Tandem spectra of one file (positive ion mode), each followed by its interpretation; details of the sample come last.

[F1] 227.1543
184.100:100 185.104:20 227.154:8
Likely N-Isopropyl-N-phenyl-p-phenylenediamine, CC(C)Nc1ccc(Nc2ccccc2)cc1 (C15H18N2, [M+H]+). Likely class: Organonitrogen compounds. (p = 0.87). Retention time: 3.1 min.
Chance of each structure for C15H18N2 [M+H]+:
  N-Isopropyl-N-phenyl-p-phenylenediamine, CC(C)Nc1ccc(Nc2ccccc2)cc1: 87%
  4-N-phenyl-4-N-propan-2-ylbenzene-1,4-diamine, CC(C)N(c1ccccc1)c1ccc(N)cc1: 7%
  none of these: 6%
Peak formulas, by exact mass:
  184.100 C12H12N2+•
  227.154 precursor

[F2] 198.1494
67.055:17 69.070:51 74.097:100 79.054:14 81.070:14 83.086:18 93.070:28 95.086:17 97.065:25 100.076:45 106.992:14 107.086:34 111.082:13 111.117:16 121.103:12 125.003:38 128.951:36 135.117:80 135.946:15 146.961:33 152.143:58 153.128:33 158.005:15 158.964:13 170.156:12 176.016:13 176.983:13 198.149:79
Best ion formula, uncertain: C11H20NO2+. (p = 0.72). Retention time: 3.1 min.
Peak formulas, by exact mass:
  67.055 C5H7+
  69.070 C5H9+
  74.097 C4H12N+
  79.054 C6H7+
  81.070 C6H9+
  83.086 C6H11+
  93.070 C7H9+
  95.086 C7H11+
  97.065 C6H9O+
  100.076 C5H10NO+ (C6H10O lost)
  107.086 C8H11+ (C3H9NO2 lost)
  111.082 C7H11O+ (C4H9NO lost)
  111.117 C8H15+ (C3H5NO2 lost)
  135.117 C10H15+ (CH5NO2 lost)
  152.143 C10H18N+ (CH2O2 lost)
  153.128 C10H17O+ (CH3NO lost)
  198.149 precursor

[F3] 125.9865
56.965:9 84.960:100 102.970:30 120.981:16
Likely calcium adduct ion: CaC3H4NO2+. (p = 0.65). Retention time: 3.1 min.

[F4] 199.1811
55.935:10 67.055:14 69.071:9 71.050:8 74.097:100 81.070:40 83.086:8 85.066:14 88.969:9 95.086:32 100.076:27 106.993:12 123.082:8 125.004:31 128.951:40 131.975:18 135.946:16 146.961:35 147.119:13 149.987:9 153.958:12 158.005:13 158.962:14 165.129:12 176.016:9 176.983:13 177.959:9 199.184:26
The ion is C11H23N2O+. A better scan would help confirm this. Retention time: 3.2 min.

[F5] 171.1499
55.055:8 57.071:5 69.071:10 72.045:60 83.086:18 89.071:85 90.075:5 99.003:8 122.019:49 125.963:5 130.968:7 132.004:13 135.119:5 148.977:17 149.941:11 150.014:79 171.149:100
[M+H]+ of C9H18N2O; best candidate, uncertain: 3-Cyclohexyl-1,1-dimethylurea, CN(C)C(=O)NC1CCCCC1. (p = 0.61). Retention time: 3.2 min.
Chance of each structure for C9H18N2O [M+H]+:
  3-Cyclohexyl-1,1-dimethylurea, CN(C)C(=O)NC1CCCCC1: 61%
  none of these: 39%
Peak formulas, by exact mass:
  55.055 C4H7+
  57.071 C4H9+
  69.071 C5H9+
  72.045 C3H6NO+ (C6H13N lost)
  83.086 C6H11+ (C3H8N2O lost)
  89.071 C3H9N2O+ (C6H10 lost)
  171.149 precursor

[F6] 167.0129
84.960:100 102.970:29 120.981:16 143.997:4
Reads as inorganic or metal-containing ion. (p = 0.80). Retention time: 3.3 min.

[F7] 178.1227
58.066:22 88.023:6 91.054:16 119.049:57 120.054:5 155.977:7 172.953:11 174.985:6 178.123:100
The ion is C11H16NO+. A better scan would help confirm this. (p = 0.97). Retention time: 3.3 min.
Chance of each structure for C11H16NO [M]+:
  (2-formylphenyl)methyl-trimethylazanium, C[N+](C)(C)Cc1ccccc1C=O: 25%
  (3-formylphenyl)methyl-trimethylazanium, C[N+](C)(C)Cc1cccc(C=O)c1: 20%
  trimethyl(phenacyl)azanium, C[N+](C)(C)CC(=O)c1ccccc1: 9%
  none of these: 46%
Peak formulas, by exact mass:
  58.066 C3H8N+
  91.054 C7H7+ (C4H9NO lost)
  119.049 C8H7O+ (C3H9N lost)
  178.123 precursor

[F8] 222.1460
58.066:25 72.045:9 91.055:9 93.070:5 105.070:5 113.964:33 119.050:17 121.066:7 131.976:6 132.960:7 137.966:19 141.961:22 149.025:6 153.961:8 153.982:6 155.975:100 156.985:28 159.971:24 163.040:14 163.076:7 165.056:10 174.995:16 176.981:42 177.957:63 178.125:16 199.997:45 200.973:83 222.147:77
The ion is C11H21NNaO2+. This ion alone may not settle the call. Much of the strong signal is not assigned to this ion. Retention time: 3.3 min.

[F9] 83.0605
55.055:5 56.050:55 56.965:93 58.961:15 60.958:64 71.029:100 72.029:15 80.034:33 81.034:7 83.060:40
Best ion formula, uncertain: C4H7N2+. The call may need more than this one scan. Much of the strong signal is not assigned to this ion. Retention time: 3.4 min.

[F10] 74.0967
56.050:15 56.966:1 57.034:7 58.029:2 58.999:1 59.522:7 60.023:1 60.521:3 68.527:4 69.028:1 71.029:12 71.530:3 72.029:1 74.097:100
Best ion formula, uncertain: C4H12N+. Retention time: 3.4 min.

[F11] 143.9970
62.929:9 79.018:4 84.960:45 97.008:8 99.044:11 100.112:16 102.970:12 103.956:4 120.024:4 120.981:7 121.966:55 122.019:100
Reads as inorganic or metal-containing ion. A better scan would help confirm this. (p = 0.78). Retention time: 3.5 min.

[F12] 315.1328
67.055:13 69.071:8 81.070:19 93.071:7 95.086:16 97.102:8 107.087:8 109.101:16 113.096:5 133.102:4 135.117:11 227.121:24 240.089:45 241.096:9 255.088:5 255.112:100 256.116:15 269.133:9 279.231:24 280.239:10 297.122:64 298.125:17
Ion C17H19N2O4+, likely [M+H]+ of C17H18N2O4; structure open. A better scan would help confirm this. (p = 0.76). Retention time: 3.5 min.
Chance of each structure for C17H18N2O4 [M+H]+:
  C=CC1=C(C)C(=O)NC1=Cc1[nH]c(C=O)c(CCC(=O)O)c1C: 13%
  C=CC1=C(C)C(=Cc2[nH]c(C=O)c(CCC(=O)O)c2C)NC1=O: 6%
  none of these: 81%
Peak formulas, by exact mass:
  67.055 C5H7+
  69.071 C5H9+
  81.070 C6H9+
  93.071 C7H9+
  95.086 C7H11+
  97.102 C7H13+
  107.087 C8H11+
  109.101 C8H13+
  113.096 C7H13O+
  133.102 C10H13+
  135.117 C10H15+
  240.089 C14H12N2O2+•
  241.096 C14H13N2O2+ (C3H6O2 lost)
  255.112 C15H15N2O2+ (C2H4O2 lost)
  297.122 C17H17N2O3+ (H2O lost)

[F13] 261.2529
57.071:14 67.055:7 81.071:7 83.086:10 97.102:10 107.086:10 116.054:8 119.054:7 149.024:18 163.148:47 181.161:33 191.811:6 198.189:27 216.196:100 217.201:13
Losses from the precursor: C2H7N to 216.196. By mass alone: 57.071 C4H9+. Formula: undetermined. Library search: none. Retention time: 3.5 min.

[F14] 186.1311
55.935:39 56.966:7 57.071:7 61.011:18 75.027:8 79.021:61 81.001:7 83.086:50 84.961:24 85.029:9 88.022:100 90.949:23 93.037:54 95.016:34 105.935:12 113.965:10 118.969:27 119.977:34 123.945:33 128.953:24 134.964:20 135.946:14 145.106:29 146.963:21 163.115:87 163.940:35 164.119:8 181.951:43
Best ion formula, uncertain: C10H20NS+. Much of the strong signal is not assigned to this ion. Retention time: 3.5 min.

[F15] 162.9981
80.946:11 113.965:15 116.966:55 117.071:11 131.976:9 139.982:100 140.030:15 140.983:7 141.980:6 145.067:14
Reads as inorganic or metal-containing ion. (p = 0.80). Retention time: 3.5 min.

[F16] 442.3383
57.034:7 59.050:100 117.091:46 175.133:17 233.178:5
Likely PPG (7), CC(O)COC(C)COC(C)COC(C)COC(C)COC(C)COC(C)CO (C21H44O8, [M+NH4]+). Likely class: Organooxygen compounds. (p = 0.86). Retention time: 3.6 min.
Chance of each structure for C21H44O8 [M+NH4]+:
  PPG (7), CC(O)COC(C)COC(C)COC(C)COC(C)COC(C)COC(C)CO: 86%
  CC(O)COCC(C)OCC(C)OCC(C)OCC(C)OCC(C)OCC(C)O: 3%
  none of these: 11%
Peak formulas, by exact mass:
  57.034 C3H5O+
  59.050 C3H7O+
  117.091 C6H13O2+
  175.133 C9H19O3+

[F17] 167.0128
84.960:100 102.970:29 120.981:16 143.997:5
Reads as inorganic or metal-containing ion. (p = 0.80). Retention time: 3.6 min.

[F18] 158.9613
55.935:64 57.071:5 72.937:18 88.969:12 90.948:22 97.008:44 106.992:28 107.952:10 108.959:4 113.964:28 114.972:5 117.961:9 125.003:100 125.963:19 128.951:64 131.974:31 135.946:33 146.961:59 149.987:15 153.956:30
Reads as inorganic or metal-containing ion. (p = 0.80). Retention time: 3.7 min.

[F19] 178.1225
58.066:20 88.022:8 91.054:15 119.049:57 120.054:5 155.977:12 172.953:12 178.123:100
The ion is C11H16NO+. A better scan would help confirm this. (p = 0.96). Retention time: 3.7 min.
Chance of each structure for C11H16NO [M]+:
  trimethyl(phenacyl)azanium, C[N+](C)(C)CC(=O)c1ccccc1: 20%
  (3-formylphenyl)methyl-trimethylazanium, C[N+](C)(C)Cc1cccc(C=O)c1: 16%
  (2-formylphenyl)methyl-trimethylazanium, C[N+](C)(C)Cc1ccccc1C=O: 15%
  (4-formylphenyl)methyl-trimethylazanium, C[N+](C)(C)Cc1ccc(C=O)cc1: 3%
  none of these: 46%
Peak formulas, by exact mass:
  58.066 C3H8N+
  91.054 C7H7+ (C4H9NO lost)
  119.049 C8H7O+ (C3H9N lost)
  178.123 precursor

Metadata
Organism or sample type: Mus musculus
MS platform: Q-Exactive
Preparation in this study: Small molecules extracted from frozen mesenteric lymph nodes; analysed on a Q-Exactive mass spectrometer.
Time: 4 weeks
Medium: high-fat diet
Material: mesenteric lymph node
Treatment: room air control
Genotype: LDLR knockout
Latitude and longitude as deposited: 32.84 N, 117.26 W
Study: Mouse Mesenteric Lymph Node Metabolites
